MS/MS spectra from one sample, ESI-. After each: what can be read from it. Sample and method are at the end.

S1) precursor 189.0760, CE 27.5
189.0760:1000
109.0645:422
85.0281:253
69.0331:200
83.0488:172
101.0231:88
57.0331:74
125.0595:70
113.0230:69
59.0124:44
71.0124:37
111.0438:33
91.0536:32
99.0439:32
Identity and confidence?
Precursor loses CH2O2 + H2O to 125.0595, C5H8O4 to 57.0331.

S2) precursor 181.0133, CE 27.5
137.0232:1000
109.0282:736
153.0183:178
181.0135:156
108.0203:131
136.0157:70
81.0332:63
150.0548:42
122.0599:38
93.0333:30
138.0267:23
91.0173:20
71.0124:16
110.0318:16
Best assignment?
Precursor loses CO to 153.0183, CO2 to 137.0232. By mass alone: 108.0203 C4H2N3O-.

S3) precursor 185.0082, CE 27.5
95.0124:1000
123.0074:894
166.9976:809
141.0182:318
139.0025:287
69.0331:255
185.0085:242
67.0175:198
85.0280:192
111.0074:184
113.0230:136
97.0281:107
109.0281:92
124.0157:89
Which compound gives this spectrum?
Precursor loses H2O to 166.9976, CO2 to 141.0182, CH2O2 to 139.0025, C2H2O3 to 111.0074.

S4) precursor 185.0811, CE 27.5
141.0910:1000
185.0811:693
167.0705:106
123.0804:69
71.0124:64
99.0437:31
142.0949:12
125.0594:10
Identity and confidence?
Ion C9H13O4-, likely [M-H]- of C9H14O4; structure open.

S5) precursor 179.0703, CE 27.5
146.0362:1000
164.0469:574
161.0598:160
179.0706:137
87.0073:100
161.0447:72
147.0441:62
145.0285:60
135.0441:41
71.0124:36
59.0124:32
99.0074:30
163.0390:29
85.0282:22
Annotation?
Precursor loses H2O to 161.0598. Tentative formulas, best first: C4H12N4O2P- (87% of fragment height).

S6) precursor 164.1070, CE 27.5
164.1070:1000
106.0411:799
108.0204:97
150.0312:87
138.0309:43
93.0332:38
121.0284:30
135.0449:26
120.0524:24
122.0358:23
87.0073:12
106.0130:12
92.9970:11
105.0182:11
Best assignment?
By mass alone: 106.0411 C5H4N3-.

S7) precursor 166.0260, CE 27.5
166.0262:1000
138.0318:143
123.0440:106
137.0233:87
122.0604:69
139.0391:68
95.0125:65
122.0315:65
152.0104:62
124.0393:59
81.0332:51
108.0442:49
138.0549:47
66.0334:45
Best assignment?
Ion C6H4N3O3-, likely [M-H]- of C6H5N3O3; structure open.

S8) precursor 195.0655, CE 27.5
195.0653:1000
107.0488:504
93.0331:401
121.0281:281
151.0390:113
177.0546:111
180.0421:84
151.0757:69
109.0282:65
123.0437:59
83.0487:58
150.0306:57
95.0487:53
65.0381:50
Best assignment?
Precursor loses H2O to 177.0546, CO2 to 151.0757. By mass alone: 150.0306 C6H4N3O2-.

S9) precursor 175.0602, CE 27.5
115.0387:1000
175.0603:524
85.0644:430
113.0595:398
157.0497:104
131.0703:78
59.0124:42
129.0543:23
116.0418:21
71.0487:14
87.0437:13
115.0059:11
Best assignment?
Precursor loses H2O to 157.0497, C2H4O2 to 115.0387.

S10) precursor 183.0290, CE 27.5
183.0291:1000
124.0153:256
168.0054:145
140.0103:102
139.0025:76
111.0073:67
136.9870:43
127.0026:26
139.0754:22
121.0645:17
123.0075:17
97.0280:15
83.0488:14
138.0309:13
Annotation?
Precursor loses C2H6O to 136.9870. By mass alone: 138.0309 C5H4N3O2-.

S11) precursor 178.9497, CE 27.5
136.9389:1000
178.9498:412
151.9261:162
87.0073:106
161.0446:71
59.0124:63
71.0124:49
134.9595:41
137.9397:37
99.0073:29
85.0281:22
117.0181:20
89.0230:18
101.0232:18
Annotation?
Likely inorganic or metal-containing ion. (p = 0.80).

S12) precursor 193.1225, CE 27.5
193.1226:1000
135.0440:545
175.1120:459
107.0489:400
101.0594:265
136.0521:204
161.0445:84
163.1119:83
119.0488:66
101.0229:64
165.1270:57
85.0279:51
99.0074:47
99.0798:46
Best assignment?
Precursor loses H2O to 175.1120, CO to 165.1270, CH2O to 163.1119.

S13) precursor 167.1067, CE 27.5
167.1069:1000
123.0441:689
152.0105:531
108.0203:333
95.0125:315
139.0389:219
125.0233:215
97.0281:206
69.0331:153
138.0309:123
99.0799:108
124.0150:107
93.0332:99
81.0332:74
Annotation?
Not annotated.

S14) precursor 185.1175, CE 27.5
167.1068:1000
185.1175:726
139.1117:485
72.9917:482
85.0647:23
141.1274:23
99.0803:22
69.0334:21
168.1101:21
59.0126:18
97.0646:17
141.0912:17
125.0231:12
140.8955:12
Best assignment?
Precursor loses H2O to 167.1068, CH2O2 to 139.1117.

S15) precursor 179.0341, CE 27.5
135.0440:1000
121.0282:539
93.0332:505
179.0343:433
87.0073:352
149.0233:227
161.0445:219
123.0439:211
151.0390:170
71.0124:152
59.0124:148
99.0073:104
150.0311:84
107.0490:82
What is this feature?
Precursor loses CO to 151.0390, CH2O to 149.0233, CO2 to 135.0440, C3H2O3 to 93.0332. By mass alone: 150.0311 C6H4N3O2-.

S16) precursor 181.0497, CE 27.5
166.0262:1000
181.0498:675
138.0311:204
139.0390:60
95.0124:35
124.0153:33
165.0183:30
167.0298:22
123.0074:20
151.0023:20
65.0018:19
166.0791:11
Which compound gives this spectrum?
By mass alone: 166.0262 C6H4N3O3-, 138.0311 C5H4N3O2-.

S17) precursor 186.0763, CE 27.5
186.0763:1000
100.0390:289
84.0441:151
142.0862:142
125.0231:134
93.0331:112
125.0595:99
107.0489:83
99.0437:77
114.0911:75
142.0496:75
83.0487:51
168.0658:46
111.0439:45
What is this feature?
Precursor loses H2O to 168.0658, CO2 to 142.0862, C2H5NO2 to 111.0439.

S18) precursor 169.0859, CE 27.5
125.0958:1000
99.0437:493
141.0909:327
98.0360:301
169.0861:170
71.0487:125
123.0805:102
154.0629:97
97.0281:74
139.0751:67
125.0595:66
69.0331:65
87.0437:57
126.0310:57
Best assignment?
Precursor loses CO to 141.0909, CO2 to 125.0958, CH2O2 to 123.0805. By mass alone: 98.0360 C3H4N3O-.

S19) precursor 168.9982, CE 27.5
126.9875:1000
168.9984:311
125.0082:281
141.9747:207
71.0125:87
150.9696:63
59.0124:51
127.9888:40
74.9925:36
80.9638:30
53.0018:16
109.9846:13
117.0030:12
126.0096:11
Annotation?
Reads as magnesium adduct ion (MgC5H5O5-). (p = 0.58).

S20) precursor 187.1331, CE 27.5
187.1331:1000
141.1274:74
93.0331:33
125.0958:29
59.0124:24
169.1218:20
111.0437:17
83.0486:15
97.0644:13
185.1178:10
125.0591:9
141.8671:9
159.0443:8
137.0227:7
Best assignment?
Precursor loses H2O to 169.1218, CH2O2 to 141.1274.

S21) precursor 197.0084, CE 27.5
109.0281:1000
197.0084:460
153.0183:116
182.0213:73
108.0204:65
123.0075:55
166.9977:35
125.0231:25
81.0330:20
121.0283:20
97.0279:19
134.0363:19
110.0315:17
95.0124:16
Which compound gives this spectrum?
Precursor loses CO2 to 153.0183.

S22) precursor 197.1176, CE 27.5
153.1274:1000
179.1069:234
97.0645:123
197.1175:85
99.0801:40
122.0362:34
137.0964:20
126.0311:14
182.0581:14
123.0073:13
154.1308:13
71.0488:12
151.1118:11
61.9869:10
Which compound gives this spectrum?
Precursor loses H2O to 179.1069, CO2 to 153.1274.

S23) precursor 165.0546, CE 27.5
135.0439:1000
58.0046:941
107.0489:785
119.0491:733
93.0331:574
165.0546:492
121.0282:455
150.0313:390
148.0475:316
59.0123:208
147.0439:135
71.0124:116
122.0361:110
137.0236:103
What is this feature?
Precursor loses H2O to 147.0439, C2H4 to 137.0236, CH2O to 135.0439, CH2O2 to 119.0491. By mass alone: 150.0313 C6H4N3O2-, 122.0361 C5H4N3O-.

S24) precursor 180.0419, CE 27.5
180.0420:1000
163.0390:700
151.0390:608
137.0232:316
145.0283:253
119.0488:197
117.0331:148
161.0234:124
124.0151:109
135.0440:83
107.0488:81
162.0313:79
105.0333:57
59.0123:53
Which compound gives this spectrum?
Tentative composition C7H6N3O3-. (p = 0.61).
Peak formulas, by exact mass: 107.0488 C5H5N3-• | 119.0488 C6H5N3-• | 124.0151 C4H2N3O2- | 135.0440 C6H5N3O-• | 137.0232 C5H3N3O2-• | 151.0390 C6H5N3O2-• | 162.0313 C7H4N3O2- | 163.0390 C7H5N3O2-• | 180.0420 C7H6N3O3- precursor

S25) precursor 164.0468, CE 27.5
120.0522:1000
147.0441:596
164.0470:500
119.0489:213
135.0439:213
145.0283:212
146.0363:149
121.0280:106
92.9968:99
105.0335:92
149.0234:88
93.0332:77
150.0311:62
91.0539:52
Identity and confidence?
Precursor loses H2O to 146.0363. By mass alone: 150.0311 C6H4N3O2-.

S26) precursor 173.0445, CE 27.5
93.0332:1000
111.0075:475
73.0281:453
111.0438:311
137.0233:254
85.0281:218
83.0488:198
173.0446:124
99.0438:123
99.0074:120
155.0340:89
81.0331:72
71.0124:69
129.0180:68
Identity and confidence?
Precursor loses 2 H2O to 137.0233, C2H2O3 to 99.0438.

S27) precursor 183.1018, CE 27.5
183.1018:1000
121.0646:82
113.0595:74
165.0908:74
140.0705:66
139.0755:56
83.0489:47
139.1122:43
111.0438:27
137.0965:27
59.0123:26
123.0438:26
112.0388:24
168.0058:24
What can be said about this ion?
Precursor loses H2O to 165.0908, CO2 to 139.1122, CH2O2 to 137.0965.

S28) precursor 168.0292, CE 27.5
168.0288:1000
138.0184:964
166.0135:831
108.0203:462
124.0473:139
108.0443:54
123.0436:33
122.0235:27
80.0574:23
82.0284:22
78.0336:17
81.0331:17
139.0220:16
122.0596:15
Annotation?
Precursor loses CH2O to 138.0184. By mass alone: 108.0203 C4H2N3O-.

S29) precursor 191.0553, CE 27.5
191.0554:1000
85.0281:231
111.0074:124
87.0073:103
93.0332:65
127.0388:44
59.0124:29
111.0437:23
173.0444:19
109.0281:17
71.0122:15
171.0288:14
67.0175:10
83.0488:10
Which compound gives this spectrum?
Tentative composition C7H11O6-. The call may need more than this one scan.

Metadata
Source given for the study: Ginkgo biloba
Acquired on: Q Exactive
Project: Reference metabolome of Ginkgo biloba, several tissues, redundant spectra removed
